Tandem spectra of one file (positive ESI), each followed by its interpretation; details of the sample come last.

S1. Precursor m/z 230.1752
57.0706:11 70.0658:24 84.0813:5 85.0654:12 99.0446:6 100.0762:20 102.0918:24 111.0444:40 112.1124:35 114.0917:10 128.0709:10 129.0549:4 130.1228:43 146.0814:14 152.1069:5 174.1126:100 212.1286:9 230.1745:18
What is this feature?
[M+H]+ of C12H23NO3, probably Icaridin, CCC(C)OC(=O)N1CCCCC1CCO. Confidence 0.78. Retention 3.3 min.
Peak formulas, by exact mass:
  57.0706 C4H9+ (piece *C(C)CC)
  70.0658 C4H8N+
  84.0813 C5H10N+ tetrahydropyridinium (piperidine type)
  85.0654 C5H9O+
  99.0446 C5H7O2+
  100.0762 C5H10NO+
  102.0918 C5H12NO+
  111.0444 C6H7O2+
  112.1124 C7H14N+
  114.0917 C6H12NO+
  128.0709 C6H10NO2+
  129.0549 C6H9O3+
  130.1228 C7H16NO+ (piece *N1CCCCC1CCO)
  146.0814 C6H12NO3+ (C6H12 lost)
  152.1069 C9H14NO+ (C3H10O2 lost)
  174.1126 C8H16NO3+ (piece *OC(=O)N1CCCCC1CCO)
  230.1745 C12H24NO3+ (precursor)
Chance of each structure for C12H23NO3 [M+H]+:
  Icaridin, CCC(C)OC(=O)N1CCCCC1CCO 0.78
  CC1CC(O)CC(C)N1C(=O)OC(C)(C)C 0.03
  something else 0.19

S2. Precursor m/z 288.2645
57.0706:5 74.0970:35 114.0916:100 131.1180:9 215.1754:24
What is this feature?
Candidate ion formulas, none certain: C15H34N3O2+ (88% of fragment height). Top candidate: [M+H]+ of C15H33N3O2. Assuming C15H34N3O2+: fragments: 215.1754 C11H23N2O2+, 131.1180 C6H15N2O+, 114.0916 C6H12NO+, 74.0970 C4H12N+, 57.0706 C4H9+. Retention 3.3 min.

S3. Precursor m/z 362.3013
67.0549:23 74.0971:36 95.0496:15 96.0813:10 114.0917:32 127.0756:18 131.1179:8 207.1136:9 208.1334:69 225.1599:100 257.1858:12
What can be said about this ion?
Fragments with one fitting formula: 131.1179 C6H15N2O+, 127.0756 C7H11O2+, 114.0917 C6H12NO+, 96.0813 C6H10N+, 95.0496 C6H7O+, 74.0971 C4H12N+. Candidate ion formulas, none certain: C18H40N3O4+ (46% of fragment height). Retention 3.3 min.

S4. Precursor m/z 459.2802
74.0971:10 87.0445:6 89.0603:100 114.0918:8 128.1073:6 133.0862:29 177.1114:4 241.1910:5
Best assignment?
[M+H]+ of C20H42O11, probably decaethylene glycol, OCCOCCOCCOCCOCCOCCOCCOCCOCCOCCO. Likely class: Organooxygen compounds. Confidence 0.88. Retention 3.3 min.
Peak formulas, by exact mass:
  87.0445 C4H7O2+
  89.0603 C4H9O2+ (piece *CCOCCO)
  133.0862 C6H13O3+ (piece *CCOCCOCCO)
Chance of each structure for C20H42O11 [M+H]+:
  decaethylene glycol, OCCOCCOCCOCCOCCOCCOCCOCCOCCOCCO 0.88
  something else 0.12

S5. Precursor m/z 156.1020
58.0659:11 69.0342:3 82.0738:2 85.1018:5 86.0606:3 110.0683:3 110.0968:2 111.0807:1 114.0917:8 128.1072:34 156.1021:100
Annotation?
Likely formula C8H13NO2 ([M+H]+, ion C8H14NO2+). Confidence 0.88. Retention 3.3 min.
Peak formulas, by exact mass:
  58.0659 C3H8N+ (C5H6O2 lost)
  69.0342 C4H5O+ (C4H9NO lost)
  85.1018 C6H13+ (C2HNO2 lost)
  86.0606 C4H8NO+ (C4H6O lost)
  110.0968 C7H12N+ (CH2O2 lost)
  111.0807 C7H11O+ (CH3NO lost)
  114.0917 C6H12NO+ (C2H2O lost)
  128.1072 C7H14NO+ (CO lost)
  156.1021 C8H14NO2+ (precursor)
Chance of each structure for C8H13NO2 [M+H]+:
  3,3,4,4-tetramethylpyrrolidine-2,5-dione, CC1(C)C(=O)NC(=O)C1(C)C 0.12
  3-methyl-4-propan-2-ylpyrrolidine-2,5-dione, CC(C)C1C(=O)NC(=O)C1C 0.03
  something else 0.85

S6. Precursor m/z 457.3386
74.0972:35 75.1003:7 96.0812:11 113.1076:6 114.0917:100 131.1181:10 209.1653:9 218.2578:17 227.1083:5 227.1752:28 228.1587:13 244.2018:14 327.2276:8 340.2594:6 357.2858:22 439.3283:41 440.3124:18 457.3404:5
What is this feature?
Likely formula C23H44N4O5 ([M+H]+, ion C23H45N4O5+). Confidence 0.83. Retention 3.4 min.
Peak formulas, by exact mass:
  74.0972 C4H12N+
  96.0812 C6H10N+
  113.1076 C6H13N2+
  114.0917 C6H12NO+
  131.1181 C6H15N2O+
  209.1653 C12H21N2O+
  227.1752 C12H23N2O2+
  244.2018 C12H26N3O2+
  340.2594 C18H34N3O3+
  439.3283 C23H43N4O4+ (H2O lost)
  440.3124 C23H42N3O5+ (NH3 lost)
  457.3404 C23H45N4O5+ (precursor)

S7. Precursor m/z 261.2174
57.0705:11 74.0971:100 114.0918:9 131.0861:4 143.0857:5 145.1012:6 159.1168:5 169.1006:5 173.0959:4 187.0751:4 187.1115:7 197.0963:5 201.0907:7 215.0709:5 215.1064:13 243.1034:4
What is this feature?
Fragments with one fitting formula: 114.0918 C6H12NO+, 74.0971 C4H12N+, 57.0705 C4H9+. Candidate ion formulas, none certain: C13H29N2O3+ (38% of fragment height). Retention 3.4 min.

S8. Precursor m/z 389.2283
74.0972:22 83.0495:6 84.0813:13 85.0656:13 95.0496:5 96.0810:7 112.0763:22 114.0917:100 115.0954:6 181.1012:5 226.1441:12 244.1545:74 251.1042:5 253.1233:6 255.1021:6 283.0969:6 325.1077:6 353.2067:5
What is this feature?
Likely formula C18H32N2O7 ([M+H]+, ion C18H33N2O7+). Confidence 0.71. Retention 3.4 min.
Peak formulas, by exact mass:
  74.0972 C4H12N+
  83.0495 C5H7O+
  84.0813 C5H10N+
  85.0656 C5H9O+
  95.0496 C6H7O+
  96.0810 C6H10N+
  112.0763 C6H10NO+
  114.0917 C6H12NO+
  181.1012 C14H13+
  226.1441 C12H20NO3+
  244.1545 C12H22NO4+

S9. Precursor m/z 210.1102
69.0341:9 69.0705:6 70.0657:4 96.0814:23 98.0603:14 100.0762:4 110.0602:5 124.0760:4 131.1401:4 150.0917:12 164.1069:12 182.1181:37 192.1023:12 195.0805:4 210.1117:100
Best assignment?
The ion is C9H17NNaO3+. Another ion of the same compound would help confirm this. Confidence 0.98. Retention 3.4 min.
Peak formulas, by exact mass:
  69.0341 C4H5O+
  69.0705 C5H9+
  70.0657 C4H8N+
  96.0814 C6H10N+
  98.0603 C5H8NO+
  100.0762 C5H10NO+
  110.0602 C6H8NO+
  124.0760 C7H10NO+ (C2H7NaO2 lost)
  150.0917 C9H12NO+ (H5NaO2 lost)
  210.1117 C9H17NNaO3+ (precursor)

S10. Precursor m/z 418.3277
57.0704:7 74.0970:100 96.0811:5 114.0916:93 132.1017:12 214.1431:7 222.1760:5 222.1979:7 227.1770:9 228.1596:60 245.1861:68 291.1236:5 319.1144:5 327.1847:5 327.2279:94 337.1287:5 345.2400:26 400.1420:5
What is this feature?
Ion formula probably C21H44N3O5+. Confidence 0.58. Retention 3.4 min.
Peak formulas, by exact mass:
  57.0704 C4H9+
  74.0970 C4H12N+
  96.0811 C6H10N+
  114.0916 C6H12NO+
  132.1017 C6H14NO2+
  222.1979 C13H24N3+
  227.1770 C12H23N2O2+
  228.1596 C12H22NO3+
  245.1861 C12H25N2O3+
  345.2400 C17H33N2O5+ (C4H11N lost)

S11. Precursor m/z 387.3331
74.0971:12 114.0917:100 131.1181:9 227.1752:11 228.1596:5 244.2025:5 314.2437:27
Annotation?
Fragments with one fitting formula: 131.1181 C6H15N2O+, 114.0917 C6H12NO+, 74.0971 C4H12N+. Candidate ion formulas, none certain: C20H43N4O3+ (76% of fragment height). Retention 3.4 min.

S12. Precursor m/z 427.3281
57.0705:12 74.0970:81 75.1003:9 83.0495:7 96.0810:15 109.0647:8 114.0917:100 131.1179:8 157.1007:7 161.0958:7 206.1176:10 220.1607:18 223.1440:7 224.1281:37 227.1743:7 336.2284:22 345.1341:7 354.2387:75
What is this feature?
Ion formula probably C22H43N4O4+. Confidence 0.64. Retention 3.4 min.
Peak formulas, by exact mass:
  57.0705 C4H9+
  74.0970 C4H12N+
  83.0495 C5H7O+
  96.0810 C6H10N+
  109.0647 C7H9O+
  114.0917 C6H12NO+
  131.1179 C6H15N2O+
  157.1007 C12H13+
  161.0958 C11H13O+
  206.1176 C12H16NO2+
  223.1440 C12H19N2O2+
  224.1281 C12H18NO3+
  354.2387 C18H32N3O4+ (C4H11N lost)

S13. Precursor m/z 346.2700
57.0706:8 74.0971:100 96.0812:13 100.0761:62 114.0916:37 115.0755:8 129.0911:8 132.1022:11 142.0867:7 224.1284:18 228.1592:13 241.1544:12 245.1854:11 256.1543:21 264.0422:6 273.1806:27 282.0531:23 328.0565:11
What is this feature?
Fragments with one fitting formula: 142.0867 C7H12NO2+, 132.1022 C6H14NO2+, 129.0911 C7H13O2+, 115.0755 C6H11O2+, 114.0916 C6H12NO+, 100.0761 C5H10NO+, 96.0812 C6H10N+, 74.0971 C4H12N+. Candidate ion formulas, none certain: C17H36N3O4+ (48% of fragment height). Retention 3.4 min.

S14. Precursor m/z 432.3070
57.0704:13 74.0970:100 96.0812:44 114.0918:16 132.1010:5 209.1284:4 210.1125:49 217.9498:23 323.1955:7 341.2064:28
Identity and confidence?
Ion formula probably C21H42N3O6+. This scan alone may not settle the call. Confidence 0.75. Retention 3.4 min.
Peak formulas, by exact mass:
  57.0704 C4H9+
  74.0970 C4H12N+
  96.0812 C6H10N+
  114.0918 C6H12NO+
  209.1284 C11H17N2O2+
  210.1125 C11H16NO3+

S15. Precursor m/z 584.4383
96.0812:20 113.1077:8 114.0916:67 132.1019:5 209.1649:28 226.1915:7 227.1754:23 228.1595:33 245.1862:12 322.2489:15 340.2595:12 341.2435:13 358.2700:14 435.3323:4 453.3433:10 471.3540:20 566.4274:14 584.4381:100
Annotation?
[M+H]+ of C30H57N5O6, probably NCCCCCC(=O)NCCCCCC(=O)NCCCCCC(=O)NCCCCCC(=O)NCCCCCC(=O)O. Likely class: Fatty Acyls. Confidence 0.80. Retention 3.4 min.
Peak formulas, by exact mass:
  96.0812 C6H10N+
  113.1077 C6H13N2+
  114.0916 C6H12NO+ (piece *C(=O)CCCCCN)
  132.1019 C6H14NO2+ (piece *NCCCCCC(=O)O)
  209.1649 C12H21N2O+
  226.1915 C12H24N3O+
  227.1754 C12H23N2O2+ (piece *C(=O)CCCCCNC(=O)CCCCCN)
  228.1595 C12H22NO3+ (piece *CCCCCC(=O)NCCCCCC(=O)O)
  245.1862 C12H25N2O3+ (piece *NCCCCCC(=O)NCCCCCC(=O)O)
  322.2489 C18H32N3O2+
  340.2595 C18H34N3O3+ (piece *C(=O)CCCCCNC(=O)CCCCCNC(=O)CCCCCN)
  341.2435 C18H33N2O4+ (piece *CCCCCC(=O)NCCCCCC(=O)NCCCCCC(=O)O)
  358.2700 C18H36N3O4+ (piece *NCCCCCC(=O)NCCCCCC(=O)NCCCCCC(=O)O)
  471.3540 C24H47N4O5+ (piece *NCCCCCC(=O)NCCCCCC(=O)NCCCCCC(=O)NCCCCCC(=O)O)
  566.4274 C30H56N5O5+ (H2O lost)
  584.4381 C30H58N5O6+ (precursor)
Chance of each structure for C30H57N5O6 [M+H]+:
  NCCCCCC(=O)NCCCCCC(=O)NCCCCCC(=O)NCCCCCC(=O)NCCCCCC(=O)O 0.80
  something else 0.20

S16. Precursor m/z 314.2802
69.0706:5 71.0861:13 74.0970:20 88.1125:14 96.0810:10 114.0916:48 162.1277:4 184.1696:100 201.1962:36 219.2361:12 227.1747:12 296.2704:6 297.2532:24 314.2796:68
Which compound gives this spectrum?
Tentatively 6-amino-N-[6-oxo-6-(pentylamino)hexyl]hexanamide, CCCCCNC(=O)CCCCCNC(=O)CCCCCN or a related isomer (C17H35N3O2, [M+H]+). Confidence 0.51. Retention 3.4 min.
Peak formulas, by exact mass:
  69.0706 C5H9+
  71.0861 C5H11+
  74.0970 C4H12N+
  88.1125 C5H14N+
  96.0810 C6H10N+
  114.0916 C6H12NO+
  162.1277 C11H16N+
  184.1696 C11H22NO+
  201.1962 C11H25N2O+
  296.2704 C17H34N3O+ (H2O lost)
  314.2796 C17H36N3O2+ (precursor)
Chance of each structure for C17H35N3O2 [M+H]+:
  6-amino-N-[6-oxo-6-(pentylamino)hexyl]hexanamide, CCCCCNC(=O)CCCCCNC(=O)CCCCCN 0.29
  something else 0.71

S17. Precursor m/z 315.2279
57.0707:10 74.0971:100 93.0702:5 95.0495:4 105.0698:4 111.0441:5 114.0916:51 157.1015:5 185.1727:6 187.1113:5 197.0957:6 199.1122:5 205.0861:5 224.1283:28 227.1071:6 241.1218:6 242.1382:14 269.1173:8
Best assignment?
Ion formula probably C16H31N2O4+. Confidence 0.64. Retention 3.5 min.
Peak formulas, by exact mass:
  57.0707 C4H9+
  74.0971 C4H12N+
  93.0702 C7H9+
  95.0495 C6H7O+
  105.0698 C8H9+
  111.0441 C6H7O2+
  114.0916 C6H12NO+
  157.1015 C12H13+

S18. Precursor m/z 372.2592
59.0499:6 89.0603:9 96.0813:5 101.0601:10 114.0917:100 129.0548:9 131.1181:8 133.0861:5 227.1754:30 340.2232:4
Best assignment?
Fragments with one fitting formula: 131.1181 C6H15N2O+, 129.0548 C6H9O3+, 114.0917 C6H12NO+, 101.0601 C5H9O2+, 89.0603 C4H9O2+. Retention 3.5 min.

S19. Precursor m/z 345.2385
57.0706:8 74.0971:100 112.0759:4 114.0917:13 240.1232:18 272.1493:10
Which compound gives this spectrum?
Ion formula probably C17H33N2O5+. Confidence 0.55. Retention 3.5 min.
Peak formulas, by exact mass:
  57.0706 C4H9+
  74.0971 C4H12N+
  112.0759 C6H10NO+
  114.0917 C6H12NO+
  272.1493 C13H22NO5+ (C4H11N lost)
Chance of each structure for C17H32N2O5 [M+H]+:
  CC(C)(C)OC(=O)NCCCCCC(=O)NCCCCCC(=O)O 0.13
  something else 0.87

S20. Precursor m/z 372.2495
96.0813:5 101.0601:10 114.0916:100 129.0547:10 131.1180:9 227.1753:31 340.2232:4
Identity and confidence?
Likely formula C18H33N3O5 ([M+H]+, ion C18H34N3O5+). Confidence 0.83. Retention 3.5 min.
Peak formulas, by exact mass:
  96.0813 C6H10N+
  101.0601 C5H9O2+
  114.0916 C6H12NO+
  129.0547 C6H9O3+
  131.1180 C6H15N2O+
  227.1753 C12H23N2O2+
  340.2232 C17H30N3O4+ (CH4O lost)

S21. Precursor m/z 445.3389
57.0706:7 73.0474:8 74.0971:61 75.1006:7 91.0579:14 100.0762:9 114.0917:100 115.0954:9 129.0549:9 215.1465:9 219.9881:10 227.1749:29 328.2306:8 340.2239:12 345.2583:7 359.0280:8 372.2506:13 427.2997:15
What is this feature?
Fragments with one fitting formula: 129.0549 C6H9O3+, 114.0917 C6H12NO+, 100.0762 C5H10NO+, 74.0971 C4H12N+. Candidate ion formulas, none certain: C22H45N4O5+ (44% of fragment height). Retention 3.5 min.

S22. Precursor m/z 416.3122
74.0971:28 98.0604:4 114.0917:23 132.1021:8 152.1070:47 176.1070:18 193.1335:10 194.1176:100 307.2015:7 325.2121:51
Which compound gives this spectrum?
Fragments with one fitting formula: 152.1070 C9H14NO+, 132.1021 C6H14NO2+, 114.0917 C6H12NO+, 74.0971 C4H12N+. Retention 3.5 min.

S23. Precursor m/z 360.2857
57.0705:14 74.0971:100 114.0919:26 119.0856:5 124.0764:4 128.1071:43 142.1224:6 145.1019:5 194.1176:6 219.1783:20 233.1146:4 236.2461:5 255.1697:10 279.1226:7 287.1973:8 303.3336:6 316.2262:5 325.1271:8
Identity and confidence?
Candidate ion formulas, none certain: C18H38N3O4+ (56% of fragment height). Assuming C18H38N3O4+: fragments: 287.1973 C14H27N2O4+, 194.1176 C11H16NO2+, 145.1019 C11H13+, 142.1224 C8H16NO+, 128.1071 C7H14NO+, 124.0764 C7H10NO+, 119.0856 C9H11+, 114.0919 C6H12NO+, 74.0971 C4H12N+, 57.0705 C4H9+. Retention 3.5 min.

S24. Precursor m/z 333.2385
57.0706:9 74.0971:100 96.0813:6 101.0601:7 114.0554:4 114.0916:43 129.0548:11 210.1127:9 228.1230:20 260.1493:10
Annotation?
Fragments with one fitting formula: 129.0548 C6H9O3+, 114.0916 C6H12NO+, 101.0601 C5H9O2+, 96.0813 C6H10N+, 74.0971 C4H12N+. Candidate ion formulas, none certain: C16H33N2O5+ (67% of fragment height). Retention 3.6 min.

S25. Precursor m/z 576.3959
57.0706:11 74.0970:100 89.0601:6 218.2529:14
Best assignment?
Fragments with one fitting formula: 89.0601 C4H9O2+, 74.0970 C4H12N+. Retention 3.6 min.

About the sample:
Source given for the study: environmental samples
Acquired on: Q Exactive
Sample: material: seawater dissolved organic matter (PPL extract); method: LC-MS/MS positive mode, Q Exactive; setting: CTD cast seawater
Study: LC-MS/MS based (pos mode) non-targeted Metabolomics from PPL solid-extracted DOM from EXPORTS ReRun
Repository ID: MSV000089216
